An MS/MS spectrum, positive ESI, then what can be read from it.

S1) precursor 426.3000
426.301 100 C27H40NO3+ (precursor)
93.070 12 C7H9+
81.071 7 C6H9+
135.117 6 C10H15+
288.196 5 C18H26NO2+ (loss of C9H14O)
112.112 5 C7H14N+
107.086 4 C8H11+
408.290 4 C27H38NO2+ (loss of H2O)
75.092 4
227.212 3
Best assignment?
Likely formula C27H39NO3 ([M+H]+, ion C27H40NO3+). Retention time: 7.5 min.

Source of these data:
Source given for the study: environmental samples
MS platform: Q Exactive
Preparation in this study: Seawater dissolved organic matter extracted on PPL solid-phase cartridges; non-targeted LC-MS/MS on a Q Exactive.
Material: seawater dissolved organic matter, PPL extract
Extract: PPL solid-phase extraction
Setting: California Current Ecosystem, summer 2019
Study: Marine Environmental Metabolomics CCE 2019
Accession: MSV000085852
